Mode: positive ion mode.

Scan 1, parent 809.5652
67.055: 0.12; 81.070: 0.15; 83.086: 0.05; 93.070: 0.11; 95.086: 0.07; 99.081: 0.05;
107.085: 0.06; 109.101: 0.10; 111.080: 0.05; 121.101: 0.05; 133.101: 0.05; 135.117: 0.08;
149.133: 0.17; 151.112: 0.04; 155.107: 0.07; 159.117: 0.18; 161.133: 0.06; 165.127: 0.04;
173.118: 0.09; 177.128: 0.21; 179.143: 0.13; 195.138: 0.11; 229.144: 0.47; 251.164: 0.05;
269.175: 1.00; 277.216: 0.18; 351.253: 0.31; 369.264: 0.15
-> Low-mass fragments fit 173.118 C9H17O3+, 161.133 C12H17+, 159.117 C12H15+, 155.107 C9H15O2+, 149.133 C11H17+, 135.117 C10H15+, 121.101 C9H13+, 109.101 C8H13+, 107.085 C8H11+, 99.081 C6H11O+, 95.086 C7H11+, 93.070 C7H9+, 81.070 C6H9+, 67.055 C5H7+. Retention time: 517 s.

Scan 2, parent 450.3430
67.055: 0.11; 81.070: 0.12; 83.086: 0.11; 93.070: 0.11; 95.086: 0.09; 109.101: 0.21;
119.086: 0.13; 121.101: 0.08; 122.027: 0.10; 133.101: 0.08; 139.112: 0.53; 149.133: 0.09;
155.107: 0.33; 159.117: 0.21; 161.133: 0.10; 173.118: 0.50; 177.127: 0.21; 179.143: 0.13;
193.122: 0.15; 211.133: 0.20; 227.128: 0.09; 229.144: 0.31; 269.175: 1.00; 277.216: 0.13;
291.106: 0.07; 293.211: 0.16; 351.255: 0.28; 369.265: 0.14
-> Best ion formula, uncertain: C23H48NO7+. Retention time: 517 s.
Assigned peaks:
  369.265: C21H37O5+ loss of C2H11NO2
  351.255: C21H35O4+ loss of C2H13NO3
  229.144: C12H21O4+
  227.128: C12H19O4+
  211.133: C12H19O3+
  193.122: C12H17O2+
  179.143: C12H19O+
  177.127: C12H17O+
  173.118: C9H17O3+
  161.133: C12H17+
  159.117: C12H15+
  155.107: C9H15O2+
  149.133: C11H17+
  139.112: C9H15O+
  133.101: C10H13+
  121.101: C9H13+
  119.086: C9H11+
  109.101: C8H13+
  95.086: C7H11+
  93.070: C7H9+
  83.086: C6H11+
  81.070: C6H9+
  67.055: C5H7+

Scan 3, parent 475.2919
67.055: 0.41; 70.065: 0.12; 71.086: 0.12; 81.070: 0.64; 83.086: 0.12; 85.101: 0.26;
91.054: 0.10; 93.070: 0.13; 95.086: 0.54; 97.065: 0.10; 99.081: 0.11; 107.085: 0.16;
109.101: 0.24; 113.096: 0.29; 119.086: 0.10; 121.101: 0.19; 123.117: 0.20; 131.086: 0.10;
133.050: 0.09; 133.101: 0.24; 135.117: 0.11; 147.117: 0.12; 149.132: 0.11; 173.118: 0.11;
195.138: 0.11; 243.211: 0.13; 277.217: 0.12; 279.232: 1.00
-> Low-mass fragments fit 173.118 C9H17O3+, 149.132 C11H17+, 147.117 C11H15+, 135.117 C10H15+, 133.101 C10H13+, 133.050 C5H9O4+, 131.086 C10H11+, 123.117 C9H15+, 121.101 C9H13+, 119.086 C9H11+, 113.096 C7H13O+, 109.101 C8H13+, 107.085 C8H11+, 99.081 C6H11O+, 97.065 C6H9O+, 95.086 C7H11+, 93.070 C7H9+, 91.054 C7H7+, 85.101 C6H13+, 83.086 C6H11+, 81.070 C6H9+, 71.086 C5H11+, 70.065 C4H8N+, 67.055 C5H7+. Ranked ion formulas (unconfirmed): C25H39N4O5+ (100% of fragment height). Retention time: 491 s.

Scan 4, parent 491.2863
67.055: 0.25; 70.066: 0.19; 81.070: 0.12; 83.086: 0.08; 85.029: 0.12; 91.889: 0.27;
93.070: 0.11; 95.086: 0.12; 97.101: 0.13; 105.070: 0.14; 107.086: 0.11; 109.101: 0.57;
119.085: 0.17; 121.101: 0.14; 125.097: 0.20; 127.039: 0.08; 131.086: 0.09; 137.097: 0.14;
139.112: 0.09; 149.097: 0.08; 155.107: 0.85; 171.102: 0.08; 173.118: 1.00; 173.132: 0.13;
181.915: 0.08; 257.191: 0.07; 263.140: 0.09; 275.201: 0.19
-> Low-mass fragments fit 173.132 C13H17+, 173.118 C9H17O3+, 171.102 C9H15O3+, 155.107 C9H15O2+, 139.112 C9H15O+, 137.097 C9H13O+, 131.086 C10H11+, 125.097 C8H13O+, 121.101 C9H13+, 119.085 C9H11+, 109.101 C8H13+, 107.086 C8H11+, 105.070 C8H9+, 97.101 C7H13+, 95.086 C7H11+, 93.070 C7H9+, 85.029 C4H5O2+, 83.086 C6H11+, 81.070 C6H9+, 70.066 C4H8N+, 67.055 C5H7+. Possible markers: 70.066 (proline immonium). Retention time: 490 s.

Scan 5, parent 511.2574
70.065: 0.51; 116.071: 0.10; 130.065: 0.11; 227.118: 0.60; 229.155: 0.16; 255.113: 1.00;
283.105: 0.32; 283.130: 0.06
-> Ion C27H35N4O6+, likely [M+H]+ of C27H34N4O6; structure open. This scan alone may not settle the call. Retention time: 514 s.
Assigned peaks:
  283.130: C13H19N2O5+
  283.105: C13H17NO6+•
  255.113: C15H15N2O2+
  229.155: C11H21N2O3+
  227.118: C14H15N2O+
  130.065: C9H8N+
  116.071: C5H10NO2+
  70.065: C4H8N+

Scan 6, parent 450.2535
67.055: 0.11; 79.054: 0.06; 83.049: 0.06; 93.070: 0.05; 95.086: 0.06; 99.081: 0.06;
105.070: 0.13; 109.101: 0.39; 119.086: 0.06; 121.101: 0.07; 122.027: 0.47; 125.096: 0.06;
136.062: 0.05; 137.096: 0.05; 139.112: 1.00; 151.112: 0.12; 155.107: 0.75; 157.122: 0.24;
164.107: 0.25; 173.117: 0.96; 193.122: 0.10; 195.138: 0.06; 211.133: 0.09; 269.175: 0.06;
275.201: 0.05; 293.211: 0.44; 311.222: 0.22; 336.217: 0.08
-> Ion C21H40NO7S+, likely [M+H]+ of C21H39NO7S; structure open. Retention time: 508 s.
Assigned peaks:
  336.217: C19H30NO4+
  311.222: C18H31O4+
  293.211: C18H29O3+
  275.201: C18H27O2+
  269.175: C15H25O4+
  211.133: C12H19O3+
  195.138: C12H19O2+
  193.122: C12H17O2+
  173.117: C9H17O3+
  164.107: C10H14NO+
  157.122: C9H17O2+
  155.107: C9H15O2+
  151.112: C10H15O+
  139.112: C9H15O+
  137.096: C9H13O+
  125.096: C8H13O+
  122.027: C3H8NO2S+
  121.101: C9H13+
  119.086: C9H11+
  109.101: C8H13+
  105.070: C8H9+
  99.081: C6H11O+
  95.086: C7H11+
  93.070: C7H9+
  83.049: C5H7O+
  79.054: C6H7+
  67.055: C5H7+

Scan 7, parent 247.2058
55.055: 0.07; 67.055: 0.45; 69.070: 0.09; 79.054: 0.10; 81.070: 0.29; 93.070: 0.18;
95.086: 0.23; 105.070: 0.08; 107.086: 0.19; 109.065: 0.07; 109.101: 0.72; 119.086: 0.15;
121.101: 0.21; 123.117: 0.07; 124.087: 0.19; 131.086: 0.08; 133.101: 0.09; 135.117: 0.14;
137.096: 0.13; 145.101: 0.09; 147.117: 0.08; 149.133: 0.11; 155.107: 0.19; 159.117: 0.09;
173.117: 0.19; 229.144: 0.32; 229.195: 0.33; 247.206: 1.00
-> A weak lead: FA 17:3, C17H28O2, [M+H-H2O]+. Retention time: 525 s.
Assigned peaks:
  247.206: C17H27O+ precursor
  229.195: C17H25+ loss of H2O
  159.117: C12H15+ loss of C5H12O
  149.133: C11H17+ loss of C6H10O
  147.117: C11H15+
  145.101: C11H13+
  137.096: C9H13O+
  135.117: C10H15+
  133.101: C10H13+
  131.086: C10H11+
  123.117: C9H15+
  121.101: C9H13+
  119.086: C9H11+
  109.101: C8H13+
  109.065: C7H9O+
  107.086: C8H11+
  105.070: C8H9+
  95.086: C7H11+
  93.070: C7H9+
  81.070: C6H9+
  79.054: C6H7+
  69.070: C5H9+
  67.055: C5H7+
  55.055: C4H7+

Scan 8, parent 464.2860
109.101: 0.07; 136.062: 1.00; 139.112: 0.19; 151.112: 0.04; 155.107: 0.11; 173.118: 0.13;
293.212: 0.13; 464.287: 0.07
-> Best ion formula, uncertain: C23H38N5O5+. This scan alone may not settle the call. Retention time: 511 s.
Assigned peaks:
  464.287: C23H38N5O5+ precursor
  293.212: C18H29O3+
  173.118: C9H17O3+
  155.107: C9H15O2+
  151.112: C10H15O+
  139.112: C9H15O+
  136.062: C5H6N5+
  109.101: C8H13+

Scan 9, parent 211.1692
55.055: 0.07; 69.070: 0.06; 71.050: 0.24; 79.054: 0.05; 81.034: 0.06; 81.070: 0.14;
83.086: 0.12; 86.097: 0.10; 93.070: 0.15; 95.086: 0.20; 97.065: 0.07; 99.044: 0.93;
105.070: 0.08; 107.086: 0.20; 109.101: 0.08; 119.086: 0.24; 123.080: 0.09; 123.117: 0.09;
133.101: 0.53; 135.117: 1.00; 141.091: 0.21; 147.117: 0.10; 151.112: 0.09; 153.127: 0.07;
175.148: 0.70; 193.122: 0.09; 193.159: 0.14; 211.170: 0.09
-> Precursor loses H2O to 193.159, 2 H2O to 175.148. Low-mass fragments fit 153.127 C10H17O+, 151.112 C10H15O+, 141.091 C8H13O2+, 135.117 C10H15+, 123.117 C9H15+, 123.080 C8H11O+, 109.101 C8H13+, 107.086 C8H11+, 99.044 C5H7O2+, 97.065 C6H9O+, 95.086 C7H11+, 93.070 C7H9+, 83.086 C6H11+, 81.070 C6H9+, 81.034 C5H5O+, 79.054 C6H7+, 71.050 C4H7O+, 69.070 C5H9+, 55.055 C4H7+. Retention time: 516 s.

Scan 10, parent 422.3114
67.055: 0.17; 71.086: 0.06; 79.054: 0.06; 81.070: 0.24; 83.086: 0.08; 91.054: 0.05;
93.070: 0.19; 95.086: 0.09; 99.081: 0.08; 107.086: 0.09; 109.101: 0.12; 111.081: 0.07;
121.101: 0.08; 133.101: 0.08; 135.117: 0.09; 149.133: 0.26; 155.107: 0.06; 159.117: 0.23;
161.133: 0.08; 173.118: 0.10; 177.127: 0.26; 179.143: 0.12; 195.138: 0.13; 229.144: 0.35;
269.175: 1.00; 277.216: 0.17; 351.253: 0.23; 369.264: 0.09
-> The ion is C21H44NO7+. Retention time: 516 s.
Assigned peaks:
  369.264: C21H37O5+ loss of 2 H2O + NH3
  351.253: C21H35O4+ loss of H9NO3
  277.216: C18H29O2+
  229.144: C12H21O4+
  195.138: C12H19O2+
  179.143: C12H19O+
  177.127: C12H17O+
  173.118: C9H17O3+
  161.133: C12H17+
  159.117: C12H15+
  155.107: C9H15O2+
  149.133: C11H17+
  135.117: C10H15+
  133.101: C10H13+
  121.101: C9H13+
  111.081: C7H11O+
  109.101: C8H13+
  107.086: C8H11+
  99.081: C6H11O+
  95.086: C7H11+
  93.070: C7H9+
  91.054: C7H7+
  83.086: C6H11+
  81.070: C6H9+
  79.054: C6H7+
  71.086: C5H11+
  67.055: C5H7+

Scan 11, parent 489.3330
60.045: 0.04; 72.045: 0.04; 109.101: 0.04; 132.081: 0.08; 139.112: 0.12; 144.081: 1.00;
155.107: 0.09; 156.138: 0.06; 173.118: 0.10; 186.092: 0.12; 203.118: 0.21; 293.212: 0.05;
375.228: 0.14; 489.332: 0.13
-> Ion C28H45N2O5+, likely [M+H]+ of C28H44N2O5; structure open. Retention time: 514 s.
Assigned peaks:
  489.332: C28H45N2O5+ precursor
  375.228: C21H31N2O4+
  293.212: C18H29O3+
  203.118: C12H15N2O+
  186.092: C12H12NO+
  173.118: C9H17O3+
  156.138: C9H18NO+
  155.107: C9H15O2+
  144.081: C10H10N+
  139.112: C9H15O+
  132.081: C9H10N+
  109.101: C8H13+
  72.045: C3H6NO+
  60.045: C2H6NO+

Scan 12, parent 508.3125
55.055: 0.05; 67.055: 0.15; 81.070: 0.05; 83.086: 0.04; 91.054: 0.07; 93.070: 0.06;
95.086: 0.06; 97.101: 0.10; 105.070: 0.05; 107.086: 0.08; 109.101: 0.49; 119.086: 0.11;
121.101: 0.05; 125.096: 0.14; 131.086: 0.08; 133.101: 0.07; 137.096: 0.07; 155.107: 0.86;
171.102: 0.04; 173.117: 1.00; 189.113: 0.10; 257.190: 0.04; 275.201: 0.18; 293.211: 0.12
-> Best ion formula, uncertain: C24H46NO10+. Retention time: 489 s.
Assigned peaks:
  275.201: C18H27O2+
  257.190: C18H25O+
  189.113: C9H17O4+
  173.117: C9H17O3+
  171.102: C9H15O3+
  155.107: C9H15O2+
  137.096: C9H13O+
  133.101: C10H13+
  131.086: C10H11+
  125.096: C8H13O+
  121.101: C9H13+
  119.086: C9H11+
  109.101: C8H13+
  107.086: C8H11+
  105.070: C8H9+
  97.101: C7H13+
  95.086: C7H11+
  93.070: C7H9+
  91.054: C7H7+
  83.086: C6H11+
  81.070: C6H9+
  67.055: C5H7+
  55.055: C4H7+

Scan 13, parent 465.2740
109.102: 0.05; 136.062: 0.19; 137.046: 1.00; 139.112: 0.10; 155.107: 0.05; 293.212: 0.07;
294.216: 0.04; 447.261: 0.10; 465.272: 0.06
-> Low-mass fragments fit 139.112 C9H15O+, 137.046 C5H5N4O+, 136.062 C5H6N5+. Possible markers: 136.062 (protonated adenine). Retention time: 512 s.

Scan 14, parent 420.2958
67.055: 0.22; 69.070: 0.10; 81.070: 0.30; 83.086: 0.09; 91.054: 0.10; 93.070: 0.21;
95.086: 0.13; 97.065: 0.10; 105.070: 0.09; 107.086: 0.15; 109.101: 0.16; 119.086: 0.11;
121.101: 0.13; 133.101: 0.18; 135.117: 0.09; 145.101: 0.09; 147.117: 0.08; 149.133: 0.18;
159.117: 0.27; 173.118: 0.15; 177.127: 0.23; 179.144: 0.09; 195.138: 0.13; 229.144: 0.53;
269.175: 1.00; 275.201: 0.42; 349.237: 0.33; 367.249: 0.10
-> Ion C21H42NO7+, likely [M+NH4]+ of C21H38O7; structure open. Retention time: 494 s.
Assigned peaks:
  367.249: C21H35O5+ loss of 2 H2O + NH3
  349.237: C21H33O4+ loss of H9NO3
  275.201: C18H27O2+
  229.144: C12H21O4+
  195.138: C12H19O2+
  179.144: C12H19O+
  177.127: C12H17O+
  173.118: C9H17O3+
  159.117: C12H15+
  149.133: C11H17+
  147.117: C11H15+
  145.101: C11H13+
  135.117: C10H15+
  133.101: C10H13+
  121.101: C9H13+
  119.086: C9H11+
  109.101: C8H13+
  107.086: C8H11+
  105.070: C8H9+
  97.065: C6H9O+
  95.086: C7H11+
  93.070: C7H9+
  91.054: C7H7+
  83.086: C6H11+
  81.070: C6H9+
  69.070: C5H9+
  67.055: C5H7+

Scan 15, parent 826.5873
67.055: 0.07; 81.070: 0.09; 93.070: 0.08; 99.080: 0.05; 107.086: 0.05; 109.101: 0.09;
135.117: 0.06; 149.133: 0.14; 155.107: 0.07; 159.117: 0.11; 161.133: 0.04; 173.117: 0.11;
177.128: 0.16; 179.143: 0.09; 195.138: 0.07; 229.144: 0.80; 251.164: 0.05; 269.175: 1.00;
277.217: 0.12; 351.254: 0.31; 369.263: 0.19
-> Low-mass fragments fit 173.117 C9H17O3+, 159.117 C12H15+, 149.133 C11H17+, 135.117 C10H15+, 109.101 C8H13+, 93.070 C7H9+, 81.070 C6H9+, 67.055 C5H7+. Retention time: 519 s.

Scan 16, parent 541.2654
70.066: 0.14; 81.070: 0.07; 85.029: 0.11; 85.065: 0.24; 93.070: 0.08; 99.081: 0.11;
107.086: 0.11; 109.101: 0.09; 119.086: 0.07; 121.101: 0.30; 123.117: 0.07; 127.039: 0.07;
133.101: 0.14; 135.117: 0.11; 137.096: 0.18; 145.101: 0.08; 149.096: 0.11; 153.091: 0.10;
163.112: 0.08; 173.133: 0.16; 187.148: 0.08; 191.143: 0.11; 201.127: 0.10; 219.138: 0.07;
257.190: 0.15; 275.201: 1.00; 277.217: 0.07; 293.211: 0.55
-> Low-mass fragments fit 173.133 C13H17+, 163.112 C11H15O+, 149.096 C10H13O+, 145.101 C11H13+, 137.096 C9H13O+, 135.117 C10H15+, 133.101 C10H13+, 127.039 C6H7O3+, 123.117 C9H15+, 121.101 C9H13+, 119.086 C9H11+, 109.101 C8H13+, 107.086 C8H11+, 99.081 C6H11O+, 93.070 C7H9+, 85.065 C5H9O+, 85.029 C4H5O2+, 81.070 C6H9+, 70.066 C4H8N+. Retention time: 513 s.

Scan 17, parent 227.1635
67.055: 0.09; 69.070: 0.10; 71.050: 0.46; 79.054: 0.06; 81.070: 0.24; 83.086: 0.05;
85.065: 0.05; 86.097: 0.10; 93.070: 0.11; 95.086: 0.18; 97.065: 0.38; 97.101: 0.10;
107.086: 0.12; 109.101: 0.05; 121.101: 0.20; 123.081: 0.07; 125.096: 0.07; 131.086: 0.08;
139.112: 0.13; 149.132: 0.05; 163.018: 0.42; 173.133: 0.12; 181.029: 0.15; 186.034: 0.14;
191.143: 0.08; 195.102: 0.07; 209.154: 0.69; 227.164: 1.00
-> Precursor loses H2O to 209.154, 2 H2O to 191.143, 3 H2O to 173.133. Low-mass fragments fit 149.132 C11H17+, 139.112 C9H15O+, 125.096 C8H13O+, 123.081 C8H11O+, 121.101 C9H13+, 109.101 C8H13+, 107.086 C8H11+, 97.101 C7H13+, 97.065 C6H9O+, 95.086 C7H11+, 93.070 C7H9+, 85.065 C5H9O+, 83.086 C6H11+, 81.070 C6H9+, 79.054 C6H7+, 71.050 C4H7O+, 69.070 C5H9+, 67.055 C5H7+. Retention time: 489 s.

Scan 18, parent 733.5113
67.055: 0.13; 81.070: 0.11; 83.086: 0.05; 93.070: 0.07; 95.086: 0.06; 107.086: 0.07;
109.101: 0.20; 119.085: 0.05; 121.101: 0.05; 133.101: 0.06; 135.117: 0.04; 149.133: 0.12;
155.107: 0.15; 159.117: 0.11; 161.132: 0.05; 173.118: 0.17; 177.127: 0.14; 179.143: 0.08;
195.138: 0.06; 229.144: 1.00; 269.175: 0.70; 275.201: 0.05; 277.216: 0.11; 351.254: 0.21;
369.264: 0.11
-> Ranked ion formulas (unconfirmed): C39H73O12+ (100% of fragment height). Top candidate: [M+H]+ of C39H72O12. Assuming C39H73O12+: peaks explained: 369.264 C21H37O5+, 351.254 C21H35O4+, 277.216 C18H29O2+, 275.201 C18H27O2+, 269.175 C15H25O4+, 229.144 C12H21O4+, 195.138 C12H19O2+, 179.143 C12H19O+, 177.127 C12H17O+, 173.118 C9H17O3+, 161.132 C12H17+, 159.117 C12H15+, 155.107 C9H15O2+, 149.133 C11H17+, 135.117 C10H15+, 133.101 C10H13+, 121.101 C9H13+, 119.085 C9H11+, 109.101 C8H13+, 107.086 C8H11+, 95.086 C7H11+, 93.070 C7H9+, 83.086 C6H11+, 81.070 C6H9+, 67.055 C5H7+. Retention time: 521 s.

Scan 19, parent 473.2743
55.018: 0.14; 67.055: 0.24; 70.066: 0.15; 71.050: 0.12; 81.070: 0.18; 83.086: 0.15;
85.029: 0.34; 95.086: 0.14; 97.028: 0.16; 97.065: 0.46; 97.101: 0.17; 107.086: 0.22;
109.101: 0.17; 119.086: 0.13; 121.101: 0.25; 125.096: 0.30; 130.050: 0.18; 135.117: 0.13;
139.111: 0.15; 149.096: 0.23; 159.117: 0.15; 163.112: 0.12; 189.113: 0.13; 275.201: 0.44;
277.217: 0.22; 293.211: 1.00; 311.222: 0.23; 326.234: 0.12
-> Precursor loses C6H10O5 to 311.222, C6H12O6 to 293.211. Low-mass fragments fit 163.112 C11H15O+, 159.117 C12H15+, 149.096 C10H13O+, 135.117 C10H15+, 130.050 C5H8NO3+, 125.096 C8H13O+, 121.101 C9H13+, 119.086 C9H11+, 109.101 C8H13+, 107.086 C8H11+, 97.101 C7H13+, 97.065 C6H9O+, 97.028 C5H5O2+, 95.086 C7H11+, 85.029 C4H5O2+, 83.086 C6H11+, 81.070 C6H9+, 71.050 C4H7O+, 70.066 C4H8N+, 67.055 C5H7+, 55.018 C3H3O+. Possible markers: 70.066 (proline immonium). Retention time: 508 s.

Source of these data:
Organism: Bacteroides thetaiotaomicron
MS platform: Q Exactive
Sample metadata: strain: VPI-5482; treatment: Tomato extract; time: 0 h; method: C18 reverse phase, positive mode, Q Exactive; extract: C18 SPE, methanol-water (1:1); medium: PSB
Study: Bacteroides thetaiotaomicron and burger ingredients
